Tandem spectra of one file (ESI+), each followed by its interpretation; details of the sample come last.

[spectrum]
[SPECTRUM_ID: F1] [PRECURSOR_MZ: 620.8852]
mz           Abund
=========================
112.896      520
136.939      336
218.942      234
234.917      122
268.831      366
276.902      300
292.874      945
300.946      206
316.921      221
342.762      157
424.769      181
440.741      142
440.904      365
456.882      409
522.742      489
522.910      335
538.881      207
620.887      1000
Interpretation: Likely inorganic or metal-containing ion. RT 0.4 min.

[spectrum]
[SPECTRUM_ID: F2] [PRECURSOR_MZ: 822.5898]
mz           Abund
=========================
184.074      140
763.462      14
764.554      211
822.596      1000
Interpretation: Ion formula probably C47H83NO8P+. What was isolated is the M+2 isotope of that ion. RT 6.3 min.

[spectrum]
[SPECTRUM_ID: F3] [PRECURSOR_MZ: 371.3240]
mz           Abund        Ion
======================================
59.061       385
148.891      56
157.097      67           C7H13N2O2+
175.017      141
185.128      73           C9H17N2O2+ (loss of C12H26O)
203.140      22
268.263      1000         C17H34NO+ (loss of C4H9NO2)
315.133      68
353.223      143
354.184      57
371.327      317          C21H43N2O3+ (precursor)
Interpretation: Ion formula probably C21H43N2O3+. RT 1.1 min.

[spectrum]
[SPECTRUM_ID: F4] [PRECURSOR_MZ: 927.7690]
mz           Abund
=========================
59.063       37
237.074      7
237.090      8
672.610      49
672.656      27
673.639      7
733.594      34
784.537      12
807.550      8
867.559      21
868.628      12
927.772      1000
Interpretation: Ion formula probably C57H103N2O7+. This ion alone may not settle the call. RT 9.0 min.

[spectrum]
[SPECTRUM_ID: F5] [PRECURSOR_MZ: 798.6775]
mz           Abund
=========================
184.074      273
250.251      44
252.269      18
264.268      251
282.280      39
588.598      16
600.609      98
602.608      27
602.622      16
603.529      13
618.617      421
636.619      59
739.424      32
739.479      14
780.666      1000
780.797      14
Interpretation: The ion is C47H92NO8+. RT 8.3 min.

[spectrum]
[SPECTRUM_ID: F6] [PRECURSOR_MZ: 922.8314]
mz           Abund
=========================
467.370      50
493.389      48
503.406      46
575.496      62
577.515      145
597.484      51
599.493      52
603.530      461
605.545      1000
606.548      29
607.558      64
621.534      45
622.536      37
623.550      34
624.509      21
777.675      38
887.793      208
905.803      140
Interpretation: The ion is C57H112NO7+. RT 9.9 min.

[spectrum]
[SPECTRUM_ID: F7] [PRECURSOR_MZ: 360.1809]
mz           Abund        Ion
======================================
77.040       17
105.034      216          C7H5O+
163.075      1000         C10H11O2+ (loss of C10H15NO3)
343.154      187          C20H23O5+ (loss of NH3)
360.181      30           C20H26NO5+ (precursor)
Interpretation: [M+NH4]+ of C20H22O5; a weak lead is Di(propylene glycol) dibenzoate, CC(COCC(C)OC(=O)c1ccccc1)OC(=O)c1ccccc1 or something close to it. RT 1.0 min.
Structure candidates for C20H22O5 [M+NH4]+, most likely first: Di(propylene glycol) dibenzoate, CC(COCC(C)OC(=O)c1ccccc1)OC(=O)c1ccccc1 40% | 3-(3-benzoyloxypropoxy)propyl benzoate, O=C(OCCCOCCCOC(=O)c1ccccc1)c1ccccc1 8% | 2-(2-benzoyloxypropoxy)propyl benzoate, CC(COC(=O)c1ccccc1)OCC(C)OC(=O)c1ccccc1 4% | 2-(1-benzoyloxypropan-2-yloxy)propyl benzoate, CC(COC(=O)c1ccccc1)OC(C)COC(=O)c1ccccc1 3% | other 45%

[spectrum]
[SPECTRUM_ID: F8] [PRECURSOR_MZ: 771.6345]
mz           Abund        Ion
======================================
184.073      387          C5H15NO4P+
185.076      16
629.546      77
630.552      1000
753.629      10
Interpretation: Tentatively the lipid SM 39:2;O2 (C44H87N2O6P, [M+H]+). RT 7.2 min.

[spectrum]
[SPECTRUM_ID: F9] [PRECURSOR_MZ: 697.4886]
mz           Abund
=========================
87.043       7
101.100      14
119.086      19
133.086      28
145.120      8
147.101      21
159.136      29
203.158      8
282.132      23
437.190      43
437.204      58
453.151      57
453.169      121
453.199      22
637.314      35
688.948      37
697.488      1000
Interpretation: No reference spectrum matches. No formula scored well. By mass alone: 133.086 C6H13O3+, 119.086 C9H11+. Possible markers: 133.086 (polyethylene glycol unit). RT 0.8 min.

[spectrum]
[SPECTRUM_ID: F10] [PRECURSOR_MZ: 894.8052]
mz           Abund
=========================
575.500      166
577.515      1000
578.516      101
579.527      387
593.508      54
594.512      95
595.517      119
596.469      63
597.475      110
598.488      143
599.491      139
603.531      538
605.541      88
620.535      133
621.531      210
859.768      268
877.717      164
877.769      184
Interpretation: Ion formula probably C55H108NO7+. RT 9.7 min.

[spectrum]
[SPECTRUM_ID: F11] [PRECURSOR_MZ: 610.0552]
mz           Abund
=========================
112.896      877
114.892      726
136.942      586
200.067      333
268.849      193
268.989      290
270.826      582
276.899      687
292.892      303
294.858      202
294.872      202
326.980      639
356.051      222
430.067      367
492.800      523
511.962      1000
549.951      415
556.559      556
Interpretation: Likely inorganic or metal-containing ion. RT 0.4 min.

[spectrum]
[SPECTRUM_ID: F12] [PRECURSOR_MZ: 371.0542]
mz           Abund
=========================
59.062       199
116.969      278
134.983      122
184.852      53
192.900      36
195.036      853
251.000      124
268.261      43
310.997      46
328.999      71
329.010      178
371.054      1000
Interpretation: Likely metal adduct ion. This scan alone may not settle the call. RT 2.5 min.

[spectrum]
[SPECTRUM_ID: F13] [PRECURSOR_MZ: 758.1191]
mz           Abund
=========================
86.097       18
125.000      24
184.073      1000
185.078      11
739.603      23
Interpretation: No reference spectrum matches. Candidate ion formulas, none certain: C24H33NNaO25+ (90% of fragment height). RT 6.9 min.

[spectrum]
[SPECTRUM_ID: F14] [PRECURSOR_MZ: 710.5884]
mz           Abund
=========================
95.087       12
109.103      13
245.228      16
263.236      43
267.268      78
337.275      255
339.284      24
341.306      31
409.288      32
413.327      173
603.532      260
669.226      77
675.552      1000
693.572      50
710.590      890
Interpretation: The ion is C42H80NO7+. RT 8.3 min.

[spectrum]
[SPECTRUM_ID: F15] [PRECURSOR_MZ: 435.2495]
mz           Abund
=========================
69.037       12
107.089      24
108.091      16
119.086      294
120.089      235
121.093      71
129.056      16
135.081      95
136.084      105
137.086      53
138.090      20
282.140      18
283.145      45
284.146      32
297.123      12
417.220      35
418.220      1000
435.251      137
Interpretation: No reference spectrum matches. No formula scored well. By mass alone: 135.081 C9H11O+, 119.086 C9H11+. RT 0.8 min.

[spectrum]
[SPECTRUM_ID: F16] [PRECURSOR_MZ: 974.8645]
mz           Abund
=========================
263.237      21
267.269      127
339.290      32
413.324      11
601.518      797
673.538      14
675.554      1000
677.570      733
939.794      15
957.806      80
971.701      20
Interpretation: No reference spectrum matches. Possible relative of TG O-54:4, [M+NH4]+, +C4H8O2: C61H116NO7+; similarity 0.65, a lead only. No formula scored well. RT 10.6 min.

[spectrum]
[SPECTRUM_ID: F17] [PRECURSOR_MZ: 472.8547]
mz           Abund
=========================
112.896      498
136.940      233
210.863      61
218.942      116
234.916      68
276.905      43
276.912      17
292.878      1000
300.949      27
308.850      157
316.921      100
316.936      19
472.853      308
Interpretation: Likely inorganic or metal-containing ion. RT 0.5 min.

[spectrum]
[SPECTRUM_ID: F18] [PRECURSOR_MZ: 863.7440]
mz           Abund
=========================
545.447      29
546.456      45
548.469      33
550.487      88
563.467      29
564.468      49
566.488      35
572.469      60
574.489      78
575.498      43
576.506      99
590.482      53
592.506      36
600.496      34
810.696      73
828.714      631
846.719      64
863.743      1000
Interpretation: Ion formula probably C53H100NO7+. What was isolated is the M+1 isotope of that ion. RT 9.1 min.

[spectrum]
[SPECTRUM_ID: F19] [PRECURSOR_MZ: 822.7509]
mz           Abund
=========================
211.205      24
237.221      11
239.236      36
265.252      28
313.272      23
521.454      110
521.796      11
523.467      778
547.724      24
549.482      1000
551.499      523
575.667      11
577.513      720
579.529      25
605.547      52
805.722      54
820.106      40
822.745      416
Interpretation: The ion is C51H100NO6+. This scan alone may not settle the call. Much of the strong signal is not assigned to this ion. RT 10.4 min.

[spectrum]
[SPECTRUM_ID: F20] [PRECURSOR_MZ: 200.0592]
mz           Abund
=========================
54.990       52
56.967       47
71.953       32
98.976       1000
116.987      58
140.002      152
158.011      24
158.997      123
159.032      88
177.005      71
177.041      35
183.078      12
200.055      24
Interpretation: Likely calcium adduct ion: CaC7H14NO3+. RT 0.2 min.

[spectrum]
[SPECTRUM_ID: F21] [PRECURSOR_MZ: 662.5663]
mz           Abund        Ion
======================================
161.129      19
271.233      25
289.256      105
313.278      99
337.288      23
339.289      451          C21H39O3+
341.299      35
345.288      58
363.284      144
363.305      19
365.295      36
389.309      72
626.582      38
627.531      1000         C41H71O4+ (loss of H2O + NH3)
644.573      99
645.520      118
645.549      431
662.574      431          C41H76NO5+ (precursor)
Interpretation: Likely formula C41H72O5 ([M+NH4]+, ion C41H76NO5+). Likely class: Glycerolipids. This scan alone may not settle the call. RT 8.0 min.

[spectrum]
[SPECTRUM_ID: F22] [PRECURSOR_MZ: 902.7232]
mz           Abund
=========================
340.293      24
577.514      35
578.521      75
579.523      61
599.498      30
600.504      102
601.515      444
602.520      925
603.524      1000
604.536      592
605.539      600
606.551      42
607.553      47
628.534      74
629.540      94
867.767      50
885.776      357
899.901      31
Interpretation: Ion formula probably C58H96NO6+. RT 10.5 min.

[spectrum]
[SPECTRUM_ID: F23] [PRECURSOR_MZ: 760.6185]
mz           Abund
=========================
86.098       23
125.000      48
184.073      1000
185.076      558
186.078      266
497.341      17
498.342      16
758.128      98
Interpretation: Tentatively the lipid SM 37:3;O2 (C42H81N2O6P, [M+NH4]+). What was isolated is the M+2 isotope of that ion. RT 6.4 min.

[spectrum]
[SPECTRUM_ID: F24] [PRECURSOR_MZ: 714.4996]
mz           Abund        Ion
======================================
184.074      122          C5H15NO4P+
542.503      17
573.487      1000         C37H65O4+ (loss of C2H8NO4P)
666.467      32
666.495      12
703.576      85
712.236      12
Interpretation: Ion formula probably C39H73NO8P+. RT 6.1 min.

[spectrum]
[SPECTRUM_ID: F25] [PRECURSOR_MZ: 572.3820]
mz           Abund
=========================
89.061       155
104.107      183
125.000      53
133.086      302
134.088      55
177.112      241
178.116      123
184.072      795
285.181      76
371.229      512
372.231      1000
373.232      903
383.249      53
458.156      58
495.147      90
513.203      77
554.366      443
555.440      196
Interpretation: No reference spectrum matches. No formula scored well. By mass alone: 133.086 C6H13O3+, 104.107 C5H14NO+. Possible markers: 133.086 (polyethylene glycol unit), 104.107 (choline). RT 2.0 min.

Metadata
Sample origin: Homo sapiens
Study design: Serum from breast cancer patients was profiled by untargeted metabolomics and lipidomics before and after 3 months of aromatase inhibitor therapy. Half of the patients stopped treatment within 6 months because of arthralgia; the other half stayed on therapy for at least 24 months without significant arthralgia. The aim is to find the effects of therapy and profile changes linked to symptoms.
Clinical group: stopped therapy within 6 months due to arthralgia
Method: positive mode
Time: 3 months
Treatment: aromatase inhibitor therapy
Material: serum
Project: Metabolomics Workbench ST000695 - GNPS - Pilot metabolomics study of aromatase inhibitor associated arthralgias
Keywords: Metabolomics Workbench, ST000695, MS analysis
